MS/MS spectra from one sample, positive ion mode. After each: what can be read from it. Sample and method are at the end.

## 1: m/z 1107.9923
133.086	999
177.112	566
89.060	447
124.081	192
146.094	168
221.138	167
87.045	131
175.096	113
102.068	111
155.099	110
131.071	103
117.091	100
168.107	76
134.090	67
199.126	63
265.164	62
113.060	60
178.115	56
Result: Small ions: 89.060 C4H9O2+, 87.045 C4H7O2+. Often a marker: 89.060 (polyethylene glycol unit); isomers are possible. No confident formula. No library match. RT = 327 s

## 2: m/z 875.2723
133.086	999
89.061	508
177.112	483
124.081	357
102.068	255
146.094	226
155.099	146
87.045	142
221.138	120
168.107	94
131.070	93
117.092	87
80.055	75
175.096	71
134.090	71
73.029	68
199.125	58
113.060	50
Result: Small ions: 89.061 C4H9O2+, 87.045 C4H7O2+, 73.029 C3H5O2+. Often a marker: 89.061 (polyethylene glycol unit); isomers are possible. No confident formula. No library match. RT = 329 s

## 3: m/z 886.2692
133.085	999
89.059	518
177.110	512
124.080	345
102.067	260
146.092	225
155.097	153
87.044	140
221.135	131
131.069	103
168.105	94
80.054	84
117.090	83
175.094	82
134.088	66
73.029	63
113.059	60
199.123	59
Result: Small ions: 87.044 C4H7O2+, 73.029 C3H5O2+. No confident formula. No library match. RT = 330 s

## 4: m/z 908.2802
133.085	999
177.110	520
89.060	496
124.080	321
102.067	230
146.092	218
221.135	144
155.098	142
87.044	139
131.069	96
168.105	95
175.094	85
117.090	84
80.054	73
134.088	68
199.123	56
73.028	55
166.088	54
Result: Small ions: 89.060 C4H9O2+, 87.044 C4H7O2+, 73.028 C3H5O2+. Often a marker: 89.060 (polyethylene glycol unit); isomers are possible. No confident formula. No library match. RT = 330 s

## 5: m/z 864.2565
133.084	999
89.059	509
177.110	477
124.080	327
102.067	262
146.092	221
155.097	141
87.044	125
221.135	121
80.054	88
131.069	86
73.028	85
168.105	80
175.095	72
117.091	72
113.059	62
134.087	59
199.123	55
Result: Small ions: 102.067 C3H8N3O+, 89.059 C4H9O2+, 87.044 C4H7O2+, 73.028 C3H5O2+. Often a marker: 89.059 (polyethylene glycol unit); isomers are possible. No confident formula. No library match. RT = 330 s

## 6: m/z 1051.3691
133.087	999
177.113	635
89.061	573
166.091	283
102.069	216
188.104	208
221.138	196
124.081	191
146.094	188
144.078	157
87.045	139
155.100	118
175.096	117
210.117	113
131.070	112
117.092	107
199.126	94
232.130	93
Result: Small ions: 89.061 C4H9O2+, 87.045 C4H7O2+. Often a marker: 89.061 (polyethylene glycol unit); isomers are possible. No confident formula. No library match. RT = 336 s

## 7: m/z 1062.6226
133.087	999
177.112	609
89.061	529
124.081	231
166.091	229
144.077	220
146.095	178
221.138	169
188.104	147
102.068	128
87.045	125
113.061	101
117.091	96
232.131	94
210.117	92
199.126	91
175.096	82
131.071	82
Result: Small ions: 113.061 C6H9O2+, 89.061 C4H9O2+, 87.045 C4H7O2+. Often a marker: 89.061 (polyethylene glycol unit); isomers are possible. No confident formula. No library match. RT = 336 s

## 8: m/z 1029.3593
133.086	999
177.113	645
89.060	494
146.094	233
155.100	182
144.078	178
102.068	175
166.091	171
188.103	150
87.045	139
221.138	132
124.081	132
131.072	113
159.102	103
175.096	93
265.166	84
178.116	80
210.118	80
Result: Small ions: 131.072 C6H11O3+, 89.060 C4H9O2+, 87.045 C4H7O2+. Often a marker: 89.060 (polyethylene glycol unit); isomers are possible. No confident formula. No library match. RT = 337 s

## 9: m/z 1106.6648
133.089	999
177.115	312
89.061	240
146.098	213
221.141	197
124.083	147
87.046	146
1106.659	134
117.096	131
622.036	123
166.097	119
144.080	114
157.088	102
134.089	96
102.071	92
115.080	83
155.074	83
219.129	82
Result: Small ions: 157.088 C8H13O3+, 146.098 C10H12N+, 89.061 C4H9O2+, 87.046 C4H7O2+. Often a marker: 89.061 (polyethylene glycol unit); isomers are possible. No confident formula. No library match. RT = 338 s

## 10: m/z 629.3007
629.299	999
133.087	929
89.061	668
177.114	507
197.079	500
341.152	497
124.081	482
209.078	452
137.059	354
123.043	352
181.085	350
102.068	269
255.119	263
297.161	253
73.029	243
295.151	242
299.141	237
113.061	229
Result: Small ions: 133.087 C6H13O3+, 113.061 C6H9O2+, 89.061 C4H9O2+, 73.029 C3H5O2+. Often a marker: 133.087 (polyethylene glycol unit), 89.061 (polyethylene glycol unit); isomers are possible. No confident formula. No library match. RT = 360 s

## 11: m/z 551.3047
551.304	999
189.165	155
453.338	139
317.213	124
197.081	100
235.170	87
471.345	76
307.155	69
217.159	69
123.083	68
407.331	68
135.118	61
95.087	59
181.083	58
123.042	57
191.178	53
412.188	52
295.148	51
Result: Small ions: 135.118 C10H15+, 95.087 C7H11+. No confident formula. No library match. RT = 372 s

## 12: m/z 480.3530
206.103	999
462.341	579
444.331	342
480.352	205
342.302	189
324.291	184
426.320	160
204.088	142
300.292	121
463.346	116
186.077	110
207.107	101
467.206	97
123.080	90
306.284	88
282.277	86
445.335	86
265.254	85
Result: Precursor loses C6H12O6 to 300.292. No confident formula. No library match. RT = 376 s

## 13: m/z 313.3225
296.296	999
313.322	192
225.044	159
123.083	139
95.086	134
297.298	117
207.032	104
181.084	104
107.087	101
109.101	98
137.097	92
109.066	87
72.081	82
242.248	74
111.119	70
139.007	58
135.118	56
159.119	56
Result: Precursor loses NH3 to 296.296. Candidate ion formulas, none certain: C19H41N2O+, score 0.86. Top candidate: [M+H]+ of C19H40N2O. Assuming C19H41N2O+: fragment formulas: 296.296 C19H38NO+, 137.097 C9H13O+, 135.118 C10H15+, 109.101 C8H13+, 109.066 C7H9O+, 107.087 C8H11+, 95.086 C7H11+, 72.081 C4H10N+. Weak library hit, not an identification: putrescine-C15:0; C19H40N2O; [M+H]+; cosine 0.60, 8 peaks. RT = 395 s

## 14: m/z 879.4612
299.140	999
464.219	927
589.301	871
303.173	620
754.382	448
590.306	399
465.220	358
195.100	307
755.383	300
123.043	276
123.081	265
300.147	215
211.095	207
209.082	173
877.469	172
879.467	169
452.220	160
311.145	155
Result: No confident formula. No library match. RT = 417 s

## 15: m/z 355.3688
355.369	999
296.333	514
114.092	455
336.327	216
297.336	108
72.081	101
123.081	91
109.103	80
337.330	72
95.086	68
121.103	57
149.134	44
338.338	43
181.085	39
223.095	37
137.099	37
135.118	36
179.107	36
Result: Small ions: 149.134 C11H17+, 135.118 C10H15+, 109.103 C8H13+, 95.086 C7H11+, 72.081 C4H10N+. No confident formula. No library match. RT = 431 s

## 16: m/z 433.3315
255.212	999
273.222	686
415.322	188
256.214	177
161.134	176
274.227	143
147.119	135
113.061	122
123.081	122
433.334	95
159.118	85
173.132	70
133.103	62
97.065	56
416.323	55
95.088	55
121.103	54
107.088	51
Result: Precursor loses H2O to 415.322. Small ions: 161.134 C12H17+, 159.118 C12H15+, 133.103 C10H13+, 121.103 C9H13+. No confident formula. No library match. RT = 449 s

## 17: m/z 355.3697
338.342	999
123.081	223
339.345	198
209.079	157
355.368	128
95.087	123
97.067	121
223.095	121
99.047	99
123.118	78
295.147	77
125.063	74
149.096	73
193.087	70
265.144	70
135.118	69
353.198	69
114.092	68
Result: Likely formula C22H46N2O ([M+H]+, ion C22H47N2O+). RT = 464 s

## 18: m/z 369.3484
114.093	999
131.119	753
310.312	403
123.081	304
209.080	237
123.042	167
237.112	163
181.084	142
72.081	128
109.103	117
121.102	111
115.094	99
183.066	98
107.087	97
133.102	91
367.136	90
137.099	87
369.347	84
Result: Candidate ion formulas, none certain: C22H45N2O2+, score 0.58. Top candidate: [M+H]+ of C22H44N2O2. Assuming C22H45N2O2+: fragments: 310.312 C20H40NO+, 133.102 C10H13+, 131.119 C6H15N2O+, 121.102 C9H13+, 114.093 C6H12NO+, 109.103 C8H13+, 107.087 C8H11+, 72.081 C4H10N+. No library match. RT = 477 s

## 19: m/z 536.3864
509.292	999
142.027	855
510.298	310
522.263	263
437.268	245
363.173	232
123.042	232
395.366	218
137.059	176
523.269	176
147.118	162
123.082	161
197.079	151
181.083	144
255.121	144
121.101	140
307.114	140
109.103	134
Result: Small ions: 147.118 C11H15+, 109.103 C8H13+. No confident formula. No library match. RT = 503 s

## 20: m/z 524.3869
142.028	999	C2H9NO4P+
383.369	693	C28H47+
147.118	442	C11H15+
384.371	349
161.134	280	C12H17+
109.103	270	C8H13+
175.150	262	C13H19+
123.042	228
267.123	210
135.117	190
237.110	180
193.085	174
123.117	171	C9H15+
95.087	169	C7H11+
295.118	165
111.082	162	C7H11O+
81.071	159	C6H9+
123.082	158
Result: Ion formula probably C30H55NO4P+. Confidence 0.80. RT = 513 s

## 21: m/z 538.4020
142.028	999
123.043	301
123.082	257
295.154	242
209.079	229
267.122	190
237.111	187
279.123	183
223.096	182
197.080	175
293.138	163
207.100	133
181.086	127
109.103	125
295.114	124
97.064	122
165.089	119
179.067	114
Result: Small ions: 109.103 C8H13+. No confident formula. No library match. RT = 516 s

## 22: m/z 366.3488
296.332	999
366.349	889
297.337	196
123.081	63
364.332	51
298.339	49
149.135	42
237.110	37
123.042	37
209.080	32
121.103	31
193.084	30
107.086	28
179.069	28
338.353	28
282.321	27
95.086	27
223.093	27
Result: Candidate ion formulas, none certain: C22H44N3O+, score 0.24. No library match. RT = 518 s

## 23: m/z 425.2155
165.092	999	C10H13O2+
149.097	255	C10H13O+
123.081	236
109.102	216	C8H13+
123.043	194	C5H8NaO2+
191.107	178	C10H16NaO2+
181.085	175	C8H14NaO3+
237.111	175	C11H18NaO4+
193.085	163	C9H14NaO3+
123.118	154	C9H15+
177.090	151	C9H14NaO2+
179.106	146	C9H16NaO2+
163.112	142	C9H16NaO+
209.079	126	C9H14NaO4+
223.096	125	C10H16NaO4+
423.235	122
163.076	117
95.089	113
Result: Ion formula probably C20H34NaO8+. The call may need more than this one scan. Confidence 0.64. RT = 519 s

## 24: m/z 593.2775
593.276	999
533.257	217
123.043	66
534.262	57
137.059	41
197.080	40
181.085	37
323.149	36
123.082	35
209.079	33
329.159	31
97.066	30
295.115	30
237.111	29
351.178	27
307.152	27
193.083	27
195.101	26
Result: Precursor loses C2H4O2 to 533.257. No confident formula. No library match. RT = 523 s

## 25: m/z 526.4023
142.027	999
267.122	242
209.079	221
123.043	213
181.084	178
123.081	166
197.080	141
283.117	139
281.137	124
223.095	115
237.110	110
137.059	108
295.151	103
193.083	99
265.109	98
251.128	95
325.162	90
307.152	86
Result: No confident formula. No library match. RT = 528 s

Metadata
Organism listed for the study: Homo sapiens
Mass spectrometer: maXis
Preparation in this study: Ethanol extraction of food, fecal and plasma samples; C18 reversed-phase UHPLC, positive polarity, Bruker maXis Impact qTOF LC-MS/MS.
Extract: ethanol
Method: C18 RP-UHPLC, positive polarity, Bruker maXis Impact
Project: CIAO C18-LC-MS/MS Positive Polarity
